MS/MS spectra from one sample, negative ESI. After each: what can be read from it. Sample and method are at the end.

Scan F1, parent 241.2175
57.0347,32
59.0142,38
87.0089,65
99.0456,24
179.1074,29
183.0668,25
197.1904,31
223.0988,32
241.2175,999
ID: Ion C15H29O2-, likely [M-H]- of C15H30O2; structure open. The spectrum may be mixed. tR 0.5 min. Collision energy 28.

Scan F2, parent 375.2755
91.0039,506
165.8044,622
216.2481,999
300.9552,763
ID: Best ion formula, uncertain: C20H39O6-. Much of the strong signal is not assigned to this ion. tR 0.4 min. Collision energy 28.

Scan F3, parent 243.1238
59.0142,360 = C2H3O2-
69.0337,373 = C4H5O-
87.0090,999 = C3H3O3-
95.0505,915 = C6H7O-
97.0664,291 = C6H9O-
108.0217,321 = C6H4O2-•
129.1312,269
134.0376,307
199.0969,381 = C10H15O4- (C2H4O lost)
208.2214,310
215.1288,409 = C11H19O4- (CO lost)
225.1134,503 = C12H17O4- (H2O lost)
227.2715,282
ID: Best ion formula, uncertain: C12H19O5-. Confidence 0.80. The spectrum may be mixed. tR 0.5 min. Collision energy 28.

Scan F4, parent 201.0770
57.0348,360 = C3H5O-
59.0142,373 = C2H3O2-
71.0132,138 = C3H3O2-
73.0287,249 = C3H5O2-
75.0086,150 = C2H3O3-
83.0498,160 = C5H7O-
85.0296,311 = C4H5O2-
87.0091,999 = C3H3O3-
93.9351,145
99.0084,157 = C4H3O3-
103.0032,144 = C3H3O4- (C6H10O lost)
106.1039,139
108.1419,151
113.0611,237 = C6H9O2- (C3H4O3 lost)
125.0613,142 = C7H9O2- (C2H4O3 lost)
125.0975,284
139.0763,291 = C8H11O2- (CH2O3 lost)
139.1132,344
157.0869,156 = C8H13O3- (CO2 lost)
191.1747,143
201.0771,459 = C9H13O5- (precursor)
ID: Ion C9H13O5-, likely [M-H]- of C9H14O5; structure open. Confidence 0.81. The spectrum may be mixed. tR 0.3 min. Collision energy 28.

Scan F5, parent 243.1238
57.0348,550 = C3H5O-
59.0142,430 = C2H3O2-
64.0684,304
66.0171,328
69.0338,377 = C4H5O-
73.0290,315 = C3H5O2-
87.0089,698 = C3H3O3-
95.0505,865 = C6H7O-
97.0660,438 = C6H9O-
98.9521,344
113.0246,331 = C5H5O3-
120.9083,331
125.0977,370 = C8H13O-
127.0406,473 = C6H7O3-
134.0383,364
181.1232,364 = C11H17O2- (CH2O3 lost)
197.1187,466 = C11H17O3- (CH2O2 lost)
199.0971,393 = C10H15O4- (C2H4O lost)
199.1340,762 = C11H19O3- (CO2 lost)
214.1700,999
225.1131,933 = C12H17O4- (H2O lost)
243.1211,516
ID: Composition C12H19O5-; not identified further. Confidence 0.99. The spectrum may be mixed. tR 0.4 min. Collision energy 28.

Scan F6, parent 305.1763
59.0142,59 = C2H3O2-
121.0295,311 = C7H5O2-
134.0372,181 = C8H6O2-•
147.0090,80
153.1284,192 = C10H17O-
155.1445,549 = C10H19O-
233.1913,59 = C16H25O- (C2O3 lost)
261.1850,185
300.9703,63
305.1776,999 = C18H25O4- (precursor)
ID: Likely Decyl hydrogen phthalate, CCCCCCCCCCOC(=O)c1ccccc1C(=O)O or a close isomer (C18H26O4, [M-H]-). Confidence 0.83. tR 0.4 min. Collision energy 28.
Structure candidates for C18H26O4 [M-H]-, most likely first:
  7% Monoisodecyl phthalate, CC(C)CCCCCCCOC(=O)c1ccccc1C(=O)O
  7% Decyl hydrogen phthalate, CCCCCCCCCCOC(=O)c1ccccc1C(=O)O
  86% not listed

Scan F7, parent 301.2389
59.0142,36
214.7988,34
255.2332,999 = C16H31O2- (CH2O2 lost)
256.2365,31
257.2272,57
265.1807,35
ID: Composition C17H33O4-; not identified further. This scan alone may not settle the call. Confidence 0.96. tR 0.4 min. Collision energy 28.

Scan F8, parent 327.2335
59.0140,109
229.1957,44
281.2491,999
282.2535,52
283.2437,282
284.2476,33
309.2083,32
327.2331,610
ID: Composition C22H31O2-; not identified further. The spectrum may be mixed. tR 0.4 min. Collision energy 28.

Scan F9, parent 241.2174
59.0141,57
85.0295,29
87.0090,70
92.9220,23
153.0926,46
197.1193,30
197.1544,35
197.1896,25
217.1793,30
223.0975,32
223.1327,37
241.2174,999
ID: Best ion formula, uncertain: C15H29O2-. The spectrum may be mixed. tR 0.3 min. Collision energy 28.

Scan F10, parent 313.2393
57.0345,43 = C3H5O-
71.0134,47 = C3H3O2-
75.0084,89 = C2H3O3-
214.7824,128
267.2332,85 = C17H31O2- (CH2O2 lost)
281.2495,63
295.2290,106 = C18H31O3- (H2O lost)
300.9714,52
313.2390,999 = C18H33O4- (precursor)
ID: Composition C18H33O4-; not identified further. Confidence 0.96. tR 0.4 min. Collision energy 28.

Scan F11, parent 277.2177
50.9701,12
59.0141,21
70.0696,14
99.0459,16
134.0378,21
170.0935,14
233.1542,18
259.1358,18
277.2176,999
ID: Best ion formula, uncertain: C18H29O2-. tR 0.4 min. Collision energy 28.

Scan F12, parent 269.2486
57.0347,37 = C3H5O-
59.0141,61 = C2H3O2-
83.0499,25 = C5H7O-
99.0456,26 = C5H7O2-
121.0661,32
129.0196,28
137.0612,30
197.1911,27 = C13H25O- (C4H8O lost)
210.8121,27
217.1976,27
225.2219,98 = C15H29O- (C2H4O lost)
251.1651,26
251.2003,34
269.2481,999 = C17H33O2- (precursor)
ID: Best ion formula, uncertain: C17H33O2-. Confidence 0.79. The spectrum may be mixed. tR 0.4 min. Collision energy 28.
Structure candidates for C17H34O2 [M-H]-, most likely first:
  9% 2,6-dimethyl-pentadecanoic acid, CCCCCCCCCC(C)CCCC(C)C(=O)O
  6% Pentadecyl acetate, CCCCCCCCCCCCCCCOC(C)=O
  85% not listed

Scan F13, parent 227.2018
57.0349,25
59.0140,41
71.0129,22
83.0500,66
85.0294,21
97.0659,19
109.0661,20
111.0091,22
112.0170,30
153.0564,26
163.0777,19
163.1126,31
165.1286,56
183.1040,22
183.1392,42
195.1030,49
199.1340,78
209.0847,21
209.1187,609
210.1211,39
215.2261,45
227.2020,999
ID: Ion C14H27O2-, likely [M-H]- of C14H28O2; structure open. The spectrum may be mixed. tR 0.4 min. Collision energy 28.

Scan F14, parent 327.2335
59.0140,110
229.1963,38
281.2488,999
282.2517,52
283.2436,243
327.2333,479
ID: Composition C22H31O2-; not identified further. Much of the strong signal is not assigned to this ion. The spectrum may be mixed. tR 0.3 min. Collision energy 28.

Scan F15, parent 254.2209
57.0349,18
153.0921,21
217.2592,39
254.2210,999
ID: Best ion formula, uncertain: C16H29O2-. What was isolated is the M+1 isotope of that ion. tR 0.4 min. Collision energy 28.

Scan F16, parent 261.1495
68.0130,95
69.0336,330
71.9875,82
87.0086,108 = C3H3O3-
108.0218,144 = C6H4O2-•
110.0376,101 = C6H6O2-•
123.0452,147 = C7H7O2-
150.0322,91 = C8H6O3-•
152.0484,612 = C8H8O3-•
183.1349,94
213.8858,364
217.1246,101 = C14H17O2- (C2H4O lost)
243.1390,112 = C16H19O2- (H2O lost)
261.1504,999 = C16H21O3- (precursor)
ID: Best ion formula, uncertain: C16H21O3-. Confidence 0.79. tR 0.5 min. Collision energy 28.

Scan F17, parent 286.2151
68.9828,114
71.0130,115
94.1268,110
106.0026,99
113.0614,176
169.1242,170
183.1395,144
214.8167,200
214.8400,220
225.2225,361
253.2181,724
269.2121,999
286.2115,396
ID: Probably not a sample metabolite as such: magnesium adduct ion, MgC18H30O-. Confidence 0.59. tR 0.4 min. Collision energy 28.

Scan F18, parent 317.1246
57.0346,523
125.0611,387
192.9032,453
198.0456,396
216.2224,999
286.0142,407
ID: Best ion formula, uncertain: C14H21O8-. This scan alone may not settle the call. Much of the strong signal is not assigned to this ion. The spectrum may be mixed. tR 0.4 min. Collision energy 28.

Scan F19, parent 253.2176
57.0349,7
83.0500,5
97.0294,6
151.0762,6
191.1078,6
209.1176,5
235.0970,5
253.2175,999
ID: Composition C16H29O2-; not identified further. tR 0.4 min. Collision energy 28.

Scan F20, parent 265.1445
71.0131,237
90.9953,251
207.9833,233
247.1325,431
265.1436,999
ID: Best ion formula, uncertain: C15H21O4-. tR 0.4 min. Collision energy 28.

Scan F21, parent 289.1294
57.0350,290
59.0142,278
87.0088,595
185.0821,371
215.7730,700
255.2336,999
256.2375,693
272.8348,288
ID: Composition C13H21O7-; not identified further. Another ion of the same compound would help confirm this. Much of the strong signal is not assigned to this ion. tR 0.3 min. Collision energy 28.

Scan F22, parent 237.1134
57.0348,201 = C3H5O-
59.0140,167 = C2H3O2-
68.9974,181 = C3HO2-
71.0133,242 = C3H3O2-
81.0344,152 = C5H5O-
83.0503,561 = C5H7O-
109.0302,177 = C6H5O2-
121.0662,137 = C8H9O-
123.0450,212 = C7H7O2-
126.0322,174 = C6H6O3-•
139.1235,148
167.1077,165 = C10H15O2- (C3H2O2 lost)
175.1136,183 = C12H15O- (CH2O3 lost)
179.1086,159 = C11H15O2- (C2H2O2 lost)
193.0884,243
193.1235,428 = C12H17O2- (CO2 lost)
193.1599,148
217.1899,173
219.1019,252
237.1149,999 = C13H17O4- (precursor)
ID: Best ion formula, uncertain: C13H17O4-. Confidence 0.89. The spectrum may be mixed. tR 0.3 min. Collision energy 28.

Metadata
Sample origin: Mus musculus
MS platform: Thermo Q Exactive HF hybrid Orbitrap
Preparation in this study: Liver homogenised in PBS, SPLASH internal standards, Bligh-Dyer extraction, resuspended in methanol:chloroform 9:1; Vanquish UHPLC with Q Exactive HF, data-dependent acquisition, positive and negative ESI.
Medium: standard chow diet
Material: liver
Title: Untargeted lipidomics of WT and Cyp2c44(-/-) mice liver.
